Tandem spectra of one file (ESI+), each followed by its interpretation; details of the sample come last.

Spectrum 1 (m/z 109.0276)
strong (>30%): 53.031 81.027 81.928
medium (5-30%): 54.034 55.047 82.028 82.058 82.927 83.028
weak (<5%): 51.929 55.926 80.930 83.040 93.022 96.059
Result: Ion formula probably C6H5O2+. This ion alone may not settle the call. Much of the strong signal is not assigned to this ion. Elutes at 0.9 min.

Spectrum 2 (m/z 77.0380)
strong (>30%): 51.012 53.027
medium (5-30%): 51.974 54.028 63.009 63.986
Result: Ion formula C6H5+; adduct and structure open. Possibly formed in the source. Much of the strong signal is not assigned to this ion. Elutes at 0.5 min.

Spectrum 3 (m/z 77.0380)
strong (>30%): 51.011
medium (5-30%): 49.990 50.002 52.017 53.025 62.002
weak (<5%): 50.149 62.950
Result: Ion formula C6H5+; adduct and structure open. Possibly formed in the source. Much of the strong signal is not assigned to this ion. Elutes at 0.4 min.

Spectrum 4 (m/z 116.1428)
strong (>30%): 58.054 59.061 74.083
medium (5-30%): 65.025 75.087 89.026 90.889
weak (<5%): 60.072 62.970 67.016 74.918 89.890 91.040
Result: Ion formula probably C7H18N+. A better scan would help confirm this. Much of the strong signal is not assigned to this ion. Elutes at 0.5 min.

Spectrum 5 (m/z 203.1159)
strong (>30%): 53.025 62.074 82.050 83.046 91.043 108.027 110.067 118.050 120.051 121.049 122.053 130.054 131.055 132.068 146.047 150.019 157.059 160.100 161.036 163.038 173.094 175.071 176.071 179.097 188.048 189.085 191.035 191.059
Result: Ion formula probably C12H15N2O+. A better scan would help confirm this. Much of the strong signal is not assigned to this ion. Elutes at 0.9 min.

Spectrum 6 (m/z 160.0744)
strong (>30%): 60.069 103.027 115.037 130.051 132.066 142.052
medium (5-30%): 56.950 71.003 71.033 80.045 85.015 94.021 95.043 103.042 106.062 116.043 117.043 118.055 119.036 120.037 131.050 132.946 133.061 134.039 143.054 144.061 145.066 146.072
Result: Ion formula probably C10H10NO+. A better scan would help confirm this. Much of the strong signal is not assigned to this ion. Elutes at 0.6 min.

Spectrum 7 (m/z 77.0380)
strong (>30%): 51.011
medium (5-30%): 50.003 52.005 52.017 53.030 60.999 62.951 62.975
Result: Ion formula probably C6H5+. Possibly formed in the source. Much of the strong signal is not assigned to this ion. Elutes at 0.5 min.

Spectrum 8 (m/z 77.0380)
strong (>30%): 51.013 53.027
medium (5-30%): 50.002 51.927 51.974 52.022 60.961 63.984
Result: Ion formula probably C6H5+. Much of the strong signal is not assigned to this ion. Elutes at 0.5 min.

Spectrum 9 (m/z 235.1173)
strong (>30%): 70.054 82.041 83.049 [C5H7O+] 93.043 [C5H5N2+] 110.059 146.072 [C8H8N3+ (loss of C3H7NO2)]
medium (5-30%): 55.006 59.038 66.023 72.068 78.023 79.037 80.040 81.035 [C5H5O+] 86.052 93.032 93.943 94.050 95.047 96.032 98.048 108.028 111.061 121.027 131.048 [C9H7O+] 147.079 149.057 161.977
Result: Tentatively Cyclo(his-pro), O=C1C(Cc2cnc[nH]2)N=C(O)C2CCCN12 (C11H14N4O2, [M+H]+). A better scan would help confirm this. Estimated probability 0.69. Elutes at 0.4 min.
Structure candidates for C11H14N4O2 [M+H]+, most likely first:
- 69% Cyclo(his-pro), O=C1C(Cc2cnc[nH]2)N=C(O)C2CCCN12
- 31% none of these

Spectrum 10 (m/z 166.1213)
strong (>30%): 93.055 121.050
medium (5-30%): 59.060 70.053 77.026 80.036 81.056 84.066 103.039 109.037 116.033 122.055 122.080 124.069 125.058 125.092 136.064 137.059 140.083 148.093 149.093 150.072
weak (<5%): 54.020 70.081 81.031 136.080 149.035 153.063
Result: Ion formula probably C10H16NO+. Much of the strong signal is not assigned to this ion. Elutes at 0.5 min.

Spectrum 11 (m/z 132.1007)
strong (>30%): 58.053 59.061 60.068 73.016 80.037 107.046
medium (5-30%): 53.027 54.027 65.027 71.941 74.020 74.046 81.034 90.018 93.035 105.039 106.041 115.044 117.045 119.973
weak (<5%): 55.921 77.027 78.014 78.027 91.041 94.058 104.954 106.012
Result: Ion formula probably C6H14NO2+. Much of the strong signal is not assigned to this ion. Elutes at 0.6 min.

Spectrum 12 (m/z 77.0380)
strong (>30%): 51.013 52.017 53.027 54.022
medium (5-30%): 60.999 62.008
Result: Ion formula probably C6H5+. Possibly formed in the source. Much of the strong signal is not assigned to this ion. Elutes at 0.5 min.

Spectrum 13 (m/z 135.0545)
strong (>30%): 53.027 80.036
medium (5-30%): 52.018 [C3H2N+ (loss of C4H5NO)] 54.023 55.006 55.046 65.005 65.027 66.021 67.031 77.024 78.020 79.028 [C4H3N2+ (loss of C3H4O)] 79.044 81.031 91.039 93.004 93.027 94.025 95.049 [C6H7O+ (loss of CN2)] 96.055
weak (<5%): 55.921 56.035 81.921 83.043 92.037 119.040 122.998
Result: Ion formula probably C7H7N2O+. Estimated probability 0.85. Elutes at 0.5 min.

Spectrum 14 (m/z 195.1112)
strong (>30%): 70.052 98.047
medium (5-30%): 54.024 55.044 58.057 67.040 72.069 80.033 84.032 84.070 85.040 [C3H5N2O+] 86.083 91.038 98.031 101.055 112.983 115.042 116.044 117.041 118.026 122.078 123.076 131.054 137.088 138.091 [C8H12NO+ (loss of C2H3NO)] 152.033 166.032 167.045
Result: Ion formula probably C10H15N2O2+. A better scan would help confirm this. Estimated probability 0.80. Elutes at 0.9 min.
Structure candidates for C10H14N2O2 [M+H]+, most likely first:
- 15% O=C1C2CCCN2C(=O)C2CCCN12
- 85% none of these

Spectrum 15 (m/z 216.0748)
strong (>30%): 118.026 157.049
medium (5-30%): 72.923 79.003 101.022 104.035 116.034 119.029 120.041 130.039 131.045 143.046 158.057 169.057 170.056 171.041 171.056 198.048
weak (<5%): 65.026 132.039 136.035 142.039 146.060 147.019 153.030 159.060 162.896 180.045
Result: Ion formula probably C11H10N3O2+. A better scan would help confirm this. Much of the strong signal is not assigned to this ion. Elutes at 0.6 min.

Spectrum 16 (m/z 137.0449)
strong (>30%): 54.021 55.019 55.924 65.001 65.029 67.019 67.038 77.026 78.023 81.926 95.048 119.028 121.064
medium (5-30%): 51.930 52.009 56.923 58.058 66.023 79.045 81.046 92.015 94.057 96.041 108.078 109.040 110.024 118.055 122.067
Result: Ion formula probably C5H5N4O+. Much of the strong signal is not assigned to this ion. Elutes at 0.4 min.

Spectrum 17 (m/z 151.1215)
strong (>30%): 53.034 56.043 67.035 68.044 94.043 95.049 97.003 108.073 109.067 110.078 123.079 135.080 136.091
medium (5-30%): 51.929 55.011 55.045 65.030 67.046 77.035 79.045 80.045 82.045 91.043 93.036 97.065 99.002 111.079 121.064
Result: Ion formula probably C9H15N2+. A better scan would help confirm this. Much of the strong signal is not assigned to this ion. Elutes at 0.8 min.

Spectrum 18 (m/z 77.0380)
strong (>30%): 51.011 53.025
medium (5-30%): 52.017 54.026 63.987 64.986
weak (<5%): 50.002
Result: Ion formula probably C6H5+. Much of the strong signal is not assigned to this ion. Elutes at 0.5 min.

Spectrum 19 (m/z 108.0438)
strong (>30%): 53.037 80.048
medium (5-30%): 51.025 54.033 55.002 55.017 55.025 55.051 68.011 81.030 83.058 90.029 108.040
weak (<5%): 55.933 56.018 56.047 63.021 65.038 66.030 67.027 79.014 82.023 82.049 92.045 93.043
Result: Ion formula C6H6NO+; adduct and structure open. A better scan would help confirm this. Much of the strong signal is not assigned to this ion. Elutes at 0.4 min.

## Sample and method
Species: Antarctic bacteria
Instrument: Agilent QTOF
Treatment: sodium nitroprusside (SNP)
Study: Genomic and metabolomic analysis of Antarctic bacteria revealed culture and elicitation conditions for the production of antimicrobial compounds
Tags: Metabolome, Antarctic, Bacteria
Repository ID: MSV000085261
